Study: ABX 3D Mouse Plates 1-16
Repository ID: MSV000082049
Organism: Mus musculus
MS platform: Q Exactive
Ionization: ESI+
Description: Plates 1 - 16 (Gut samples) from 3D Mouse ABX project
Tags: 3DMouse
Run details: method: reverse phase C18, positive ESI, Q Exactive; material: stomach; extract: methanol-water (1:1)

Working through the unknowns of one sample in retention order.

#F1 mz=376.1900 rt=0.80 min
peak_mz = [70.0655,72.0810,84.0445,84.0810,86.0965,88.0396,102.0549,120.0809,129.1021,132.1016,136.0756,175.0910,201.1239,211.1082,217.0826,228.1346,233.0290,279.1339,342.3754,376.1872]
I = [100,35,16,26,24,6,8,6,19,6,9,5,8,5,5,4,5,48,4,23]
ann = ["C4H8N+","C4H10N+","C4H6NO+","C5H10N+","C5H12N+","C3H6NO2+","C4H8NO2+","C8H10N+","C6H13N2O+","C6H14NO2+","C8H10NO+","C7H15N2OS+","C9H17N2O3+","C10H15N2O3+","C8H13N2O5+","","","C14H19N2O4+ loss of C2H11NOS","","precursor"]
What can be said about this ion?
Ion formula probably C16H30N3O5S+. The call may need more than this one scan.

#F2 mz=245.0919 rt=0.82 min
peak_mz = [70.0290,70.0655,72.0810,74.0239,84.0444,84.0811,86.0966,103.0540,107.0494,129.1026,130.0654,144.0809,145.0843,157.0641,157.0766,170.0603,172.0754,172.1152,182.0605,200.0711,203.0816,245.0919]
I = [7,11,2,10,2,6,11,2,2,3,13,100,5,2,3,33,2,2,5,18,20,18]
ann = ["C3H4NO+","C4H8N+","","C2H4NO2+","","","","","","","C9H8N+","C10H10N+","","","","C11H8NO+ loss of C2H5NO2","","","C12H8NO+ loss of CH5NO2","C12H10NO2+ loss of CH3NO","C11H11N2O2+ loss of C2H2O","precursor"]
Annotation?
Composition C13H13N2O3+; not identified further. This scan alone may not settle the call.
Candidates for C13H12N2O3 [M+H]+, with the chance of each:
  2-[2-(1H-indol-3-yl)-4-oxoazetidin-1-yl]acetic acid, O=C(O)CN1C(=O)CC1c1c[nH]c2ccccc12 (10%)
  O=Cn1c2c(c3ccccc31)CC(C(=O)O)NC2 (7%)
  other (83%)

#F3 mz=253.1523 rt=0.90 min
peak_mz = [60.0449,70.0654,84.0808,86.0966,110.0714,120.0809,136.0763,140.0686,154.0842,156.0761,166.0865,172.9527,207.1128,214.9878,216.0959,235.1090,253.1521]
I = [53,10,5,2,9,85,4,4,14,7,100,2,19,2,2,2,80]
ann = ["C2H6NO+","C4H8N+","C5H10N+","","","C8H10N+","C8H10NO+","C5H11NNaO2+","C6H13NNaO2+ loss of C5H9NO","","C9H12NO2+ loss of C2H10NNaO","","","","","","precursor"]
Identity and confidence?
Likely formula C11H22N2O3 ([M+Na]+, ion C11H22N2NaO3+). Likely class: Carboxylic acids and derivatives.

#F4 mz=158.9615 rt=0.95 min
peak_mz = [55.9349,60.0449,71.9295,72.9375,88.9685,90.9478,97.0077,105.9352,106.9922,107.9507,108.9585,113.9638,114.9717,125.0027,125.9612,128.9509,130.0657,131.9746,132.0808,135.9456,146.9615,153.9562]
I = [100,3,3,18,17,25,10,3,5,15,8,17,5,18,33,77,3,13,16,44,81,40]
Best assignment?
Likely inorganic or metal-containing ion.

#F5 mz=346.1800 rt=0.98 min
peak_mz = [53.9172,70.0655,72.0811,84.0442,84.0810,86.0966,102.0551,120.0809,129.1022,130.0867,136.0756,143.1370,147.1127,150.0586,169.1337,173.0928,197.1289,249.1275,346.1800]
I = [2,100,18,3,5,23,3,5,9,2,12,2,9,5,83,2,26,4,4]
ann = ["","C4H8N+","C4H10N+","","C5H10N+","C5H12N+","","C8H10N+","C6H13N2O+","","C8H10NO+","","C6H15N2O2+","C5H12NO2S+","C9H17N2O+","","C10H17N2O2+","","precursor"]
Annotation?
Likely Pro-Val-Met, CSCCC(NC(=O)C(NC(=O)C1CCCN1)C(C)C)C(=O)O or a close isomer (C15H27N3O4S, [M+H]+). Likely class: Carboxylic acids and derivatives.
Candidates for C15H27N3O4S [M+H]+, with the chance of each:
  Pro-Val-Met, CSCCC(NC(=O)C(NC(=O)C1CCCN1)C(C)C)C(=O)O (72%)
  other (28%)

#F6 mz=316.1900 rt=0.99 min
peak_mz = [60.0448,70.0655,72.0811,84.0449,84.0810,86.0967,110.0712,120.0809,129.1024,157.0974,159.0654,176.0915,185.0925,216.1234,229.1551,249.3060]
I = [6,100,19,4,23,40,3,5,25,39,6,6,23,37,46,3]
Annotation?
Small ions: 129.1024 C6H13N2O+, 120.0809 C8H10N+, 86.0967 C5H12N+, 84.0810 C5H10N+, 72.0811 C4H10N+, 70.0655 C4H8N+, 60.0448 C2H6NO+.

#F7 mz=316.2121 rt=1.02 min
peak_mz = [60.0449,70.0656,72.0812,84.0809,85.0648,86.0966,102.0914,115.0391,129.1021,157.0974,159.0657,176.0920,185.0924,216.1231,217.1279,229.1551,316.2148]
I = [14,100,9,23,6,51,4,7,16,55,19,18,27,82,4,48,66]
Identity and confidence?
Small ions: 159.0657 C7H11O4+, 129.1021 C6H13N2O+, 115.0391 C5H7O3+, 86.0966 C5H12N+, 85.0648 C5H9O+, 84.0809 C5H10N+, 72.0812 C4H10N+, 70.0656 C4H8N+, 60.0449 C2H6NO+.

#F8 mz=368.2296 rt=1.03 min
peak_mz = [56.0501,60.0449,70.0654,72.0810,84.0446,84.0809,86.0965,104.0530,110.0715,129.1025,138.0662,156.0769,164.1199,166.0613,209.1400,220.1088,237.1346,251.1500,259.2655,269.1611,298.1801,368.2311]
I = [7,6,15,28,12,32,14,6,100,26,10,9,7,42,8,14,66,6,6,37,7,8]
ann = ["C3H6N+","C2H6NO+","C4H8N+","C4H10N+","C4H6NO+","C5H10N+","C5H12N+","","C5H8N3+","C6H13N2O+","C6H8N3O+","C6H10N3O2+","","C7H8N3O2+","C10H17N4O+","C11H14N3O2+","C11H17N4O2+","C12H19N4O2+","","C12H21N4O3+ loss of C5H9NO","","precursor"]
Which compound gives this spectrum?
Tentatively CC(C)CC(NC(=O)C(Cc1cnc[nH]1)NC(=O)C(N)C(C)C)C(=O)O or a related isomer (C17H29N5O4, [M+H]+). Likely class: Polypeptides.
Candidates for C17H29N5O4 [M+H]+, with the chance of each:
  CCC(C)C(NC(=O)C(Cc1cnc[nH]1)NC(=O)C(N)C(C)C)C(=O)O (12%)
  CC(C)CC(NC(=O)C(Cc1cnc[nH]1)NC(=O)C(N)C(C)C)C(=O)O (12%)
  other (76%)

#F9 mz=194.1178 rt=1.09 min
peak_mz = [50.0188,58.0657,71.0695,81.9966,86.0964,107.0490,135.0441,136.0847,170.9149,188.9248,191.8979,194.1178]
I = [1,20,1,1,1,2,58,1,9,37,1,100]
ann = ["","C3H8N+","","","","","C8H7O2+ loss of C3H9N","","","","","precursor"]
Identity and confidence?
Tentatively (4-carboxyphenyl)methyl-trimethylazanium, C[N+](C)(C)Cc1ccc(C(=O)O)cc1 or a related isomer (C11H16NO2, [M]+). Likely class: Benzene and substituted derivatives.
Candidates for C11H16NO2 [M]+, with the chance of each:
  (4-carboxyphenyl)methyl-trimethylazanium, C[N+](C)(C)Cc1ccc(C(=O)O)cc1 (43%)
  (3-carboxyphenyl)methyl-trimethylazanium, C[N+](C)(C)Cc1cccc(C(=O)O)c1 (3%)
  other (54%)

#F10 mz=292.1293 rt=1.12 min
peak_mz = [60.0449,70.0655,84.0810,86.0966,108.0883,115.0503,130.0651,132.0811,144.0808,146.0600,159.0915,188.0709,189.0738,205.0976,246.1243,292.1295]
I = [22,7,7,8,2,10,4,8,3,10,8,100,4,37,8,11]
ann = ["C2H6NO+","C4H8N+","C5H10N+","C5H12N+","","C4H7N2O2+","","C9H10N+","","C9H8NO+","C10H11N2+","C11H10NO2+","","C11H13N2O2+ loss of C3H5NO2","C13H16N3O2+ loss of CH2O2","precursor"]
Identity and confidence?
Likely NC(CO)C(=O)NC(Cc1c[nH]c2ccccc12)C(=O)O or a close isomer (C14H17N3O4, [M+H]+). Likely class: Carboxylic acids and derivatives.
Candidates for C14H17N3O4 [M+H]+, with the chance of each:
  NC(CO)C(=O)NC(Cc1c[nH]c2ccccc12)C(=O)O (73%)
  other (27%)

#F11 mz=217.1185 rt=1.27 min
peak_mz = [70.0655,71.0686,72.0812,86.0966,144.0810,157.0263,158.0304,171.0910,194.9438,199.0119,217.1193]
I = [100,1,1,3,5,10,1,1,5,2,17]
ann = ["C4H8N+","","","","","","","","","","precursor"]
Identity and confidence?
Likely formula C9H16N2O4 ([M+H]+, ion C9H17N2O4+). Likely class: Carboxylic acids and derivatives.
Candidates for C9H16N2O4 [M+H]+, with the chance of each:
  prolylthreonine, CC(O)C(NC(=O)C1CCCN1)C(=O)O (8%)
  2-amino-4-[(2S)-pyrrolidine-2-carbonyl]oxybutanoic acid, NC(CCOC(=O)C1CCCN1)C(=O)O (3%)
  other (89%)

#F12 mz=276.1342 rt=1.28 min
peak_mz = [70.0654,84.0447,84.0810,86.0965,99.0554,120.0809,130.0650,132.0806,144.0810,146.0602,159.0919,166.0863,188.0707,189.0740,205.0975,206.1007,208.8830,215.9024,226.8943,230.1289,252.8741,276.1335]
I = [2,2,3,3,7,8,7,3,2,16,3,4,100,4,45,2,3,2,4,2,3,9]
ann = ["","","","","C4H7N2O+","C8H10N+","C9H8N+","","","C9H8NO+","","C9H12NO2+","C11H10NO2+ loss of C3H8N2O","","C11H13N2O2+ loss of C3H5NO","","","","","","","precursor"]
What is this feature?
Likely Alanyl-tryptophan, CC(N)C(=O)NC(Cc1c[nH]c2ccccc12)C(=O)O or a close isomer (C14H17N3O3, [M+H]+). Likely class: Carboxylic acids and derivatives.
Candidates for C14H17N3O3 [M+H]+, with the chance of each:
  Alanyl-tryptophan, CC(N)C(=O)NC(Cc1c[nH]c2ccccc12)C(=O)O (73%)
  other (27%)

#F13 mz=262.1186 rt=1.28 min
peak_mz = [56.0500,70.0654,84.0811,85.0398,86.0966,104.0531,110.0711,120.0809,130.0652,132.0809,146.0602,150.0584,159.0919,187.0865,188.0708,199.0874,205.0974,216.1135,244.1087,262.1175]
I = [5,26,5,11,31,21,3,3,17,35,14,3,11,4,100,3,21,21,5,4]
ann = ["C3H6N+","C4H8N+","C5H10N+","C3H5N2O+","C5H12N+","","","","C9H8N+","C9H10N+","C9H8NO+","","C10H11N2+","","C11H10NO2+ loss of C2H6N2O","","C11H13N2O2+ loss of C2H3NO","C12H14N3O+ loss of CH2O2","C13H14N3O2+ loss of H2O","precursor"]
Which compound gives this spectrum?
Likely Glycyl-tryptophan, NCC(=O)NC(Cc1c[nH]c2ccccc12)C(=O)O or a close isomer (C13H15N3O3, [M+H]+). Likely class: Carboxylic acids and derivatives.
Candidates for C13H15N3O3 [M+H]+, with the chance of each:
  Glycyl-tryptophan, NCC(=O)NC(Cc1c[nH]c2ccccc12)C(=O)O (73%)
  other (27%)

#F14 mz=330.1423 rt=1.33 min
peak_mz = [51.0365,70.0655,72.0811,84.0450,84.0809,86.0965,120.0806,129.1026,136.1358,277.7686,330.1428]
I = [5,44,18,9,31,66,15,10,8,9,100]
ann = ["","C4H8N+","C4H10N+","C4H6NO+","C5H10N+","C5H12N+","C8H10N+","C6H13N2O+","","","precursor"]
Best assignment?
Likely formula C15H21N3O4 ([M+Na]+, ion C15H21N3NaO4+). Another ion of the same compound would help confirm this.

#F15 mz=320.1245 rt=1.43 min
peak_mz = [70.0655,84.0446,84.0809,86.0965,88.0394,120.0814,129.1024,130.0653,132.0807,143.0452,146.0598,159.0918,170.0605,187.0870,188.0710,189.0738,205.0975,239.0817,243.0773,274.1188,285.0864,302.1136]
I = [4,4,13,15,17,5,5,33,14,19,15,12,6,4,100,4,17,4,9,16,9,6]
ann = ["","C4H6NO+","C5H10N+","C5H12N+","C3H6NO2+","C8H10N+","C6H13N2O+","C9H8N+","C9H10N+","C5H7N2O3+","C9H8NO+","C10H11N2+","C11H8NO+","C11H11N2O+","C11H10NO2+","","C11H13N2O2+","C14H11N2O2+ loss of CH7NO3","C13H11N2O3+ loss of C2H7NO2","C14H16N3O3+ loss of CH2O2","C15H13N2O4+ loss of H2O + NH3","C15H16N3O4+ loss of H2O"]
Which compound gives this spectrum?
Likely aspartyltryptophan, NC(CC(=O)O)C(=O)NC(Cc1c[nH]c2ccccc12)C(=O)O or a close isomer (C15H17N3O5, [M+H]+). Likely class: Carboxylic acids and derivatives.
Candidates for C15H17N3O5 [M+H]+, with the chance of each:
  aspartyltryptophan, NC(CC(=O)O)C(=O)NC(Cc1c[nH]c2ccccc12)C(=O)O (72%)
  NC(CC(=O)NC(Cc1c[nH]c2ccccc12)C(=O)O)C(=O)O (3%)
  other (25%)

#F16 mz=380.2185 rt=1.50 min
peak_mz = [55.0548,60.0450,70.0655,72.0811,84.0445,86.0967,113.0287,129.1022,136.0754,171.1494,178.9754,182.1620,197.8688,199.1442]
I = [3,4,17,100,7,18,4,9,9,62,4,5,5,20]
ann = ["","C2H6NO+","C4H8N+","C4H10N+","C4H6NO+","C5H12N+","","C6H13N2O+","C8H10NO+","C9H19N2O+","","","","C10H19N2O2+"]
Annotation?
Tentatively Val-Val-Tyr, CC(C)C(N)C(=O)NC(C(=O)NC(Cc1ccc(O)cc1)C(=O)O)C(C)C or a related isomer (C19H29N3O5, [M+H]+).
Candidates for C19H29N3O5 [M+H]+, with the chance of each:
  Val-Val-Tyr, CC(C)C(N)C(=O)NC(C(=O)NC(Cc1ccc(O)cc1)C(=O)O)C(C)C (70%)
  other (30%)

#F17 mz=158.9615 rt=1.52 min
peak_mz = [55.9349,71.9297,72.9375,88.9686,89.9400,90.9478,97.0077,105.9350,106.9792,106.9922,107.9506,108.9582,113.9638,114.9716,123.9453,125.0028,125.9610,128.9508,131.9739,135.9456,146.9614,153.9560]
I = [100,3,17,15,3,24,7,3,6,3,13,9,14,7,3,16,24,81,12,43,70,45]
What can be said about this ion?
Likely inorganic or metal-containing ion.

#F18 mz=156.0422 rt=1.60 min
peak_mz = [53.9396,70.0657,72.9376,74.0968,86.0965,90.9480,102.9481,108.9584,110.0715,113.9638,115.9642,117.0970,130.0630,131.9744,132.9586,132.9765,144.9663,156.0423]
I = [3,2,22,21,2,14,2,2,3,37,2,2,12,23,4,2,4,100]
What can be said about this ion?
No annotation.

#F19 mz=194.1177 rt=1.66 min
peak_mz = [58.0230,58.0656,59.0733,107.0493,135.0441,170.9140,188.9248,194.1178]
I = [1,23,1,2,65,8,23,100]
ann = ["","C3H8N+","","","C8H7O2+ loss of C3H9N","","","precursor"]
Identity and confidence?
Tentatively (4-carboxyphenyl)methyl-trimethylazanium, C[N+](C)(C)Cc1ccc(C(=O)O)cc1 or a related isomer (C11H16NO2, [M]+). Likely class: Benzene and substituted derivatives.
Candidates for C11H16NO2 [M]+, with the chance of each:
  (4-carboxyphenyl)methyl-trimethylazanium, C[N+](C)(C)Cc1ccc(C(=O)O)cc1 (43%)
  (3-carboxyphenyl)methyl-trimethylazanium, C[N+](C)(C)Cc1cccc(C(=O)O)c1 (3%)
  other (54%)

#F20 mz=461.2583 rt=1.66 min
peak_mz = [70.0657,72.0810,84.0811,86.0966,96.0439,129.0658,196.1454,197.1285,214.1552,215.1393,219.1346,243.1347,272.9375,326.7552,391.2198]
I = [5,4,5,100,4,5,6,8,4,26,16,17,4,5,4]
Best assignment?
Small ions: 86.0966 C5H12N+, 84.0811 C5H10N+, 70.0657 C4H8N+.

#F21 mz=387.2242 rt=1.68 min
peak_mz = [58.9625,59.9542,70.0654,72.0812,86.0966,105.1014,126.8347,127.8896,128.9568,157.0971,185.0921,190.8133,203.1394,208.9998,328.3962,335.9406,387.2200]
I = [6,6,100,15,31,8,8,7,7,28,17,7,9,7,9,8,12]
ann = ["","","C4H8N+","C4H10N+","C5H12N+","C4H13N2O+","","","","C7H13N2O2+","C8H13N2O3+","","C9H19N2O3+","","","","precursor"]
What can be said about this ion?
Ion formula probably C17H31N4O6+.
Candidates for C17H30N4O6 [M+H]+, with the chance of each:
  CC(C)CC(NC(=O)C1CCCN1C(=O)C(N)CO)C(=O)NC(C)C(=O)O (8%)
  CC(C)CC(NC(=O)C(CO)NC(=O)C1CCCN1)C(=O)NC(C)C(=O)O (in silico) (3%)
  other (89%)

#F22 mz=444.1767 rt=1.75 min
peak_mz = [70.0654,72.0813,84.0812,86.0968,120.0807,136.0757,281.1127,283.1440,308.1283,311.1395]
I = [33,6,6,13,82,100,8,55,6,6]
ann = ["C4H8N+","C4H10N+","C5H10N+","C5H12N+","C8H10N+","C8H10NO+","C13H17N2O5+","C17H19N2O2+","C19H18NO3+","C18H19N2O3+"]
What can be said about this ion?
Likely Tyr-Phe-Asp, NC(Cc1ccc(O)cc1)C(=O)NC(Cc1ccccc1)C(=O)NC(CC(=O)O)C(=O)O or a close isomer (C22H25N3O7, [M+H]+).
Candidates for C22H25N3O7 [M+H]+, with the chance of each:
  Tyr-Phe-Asp, NC(Cc1ccc(O)cc1)C(=O)NC(Cc1ccccc1)C(=O)NC(CC(=O)O)C(=O)O (72%)
  other (28%)
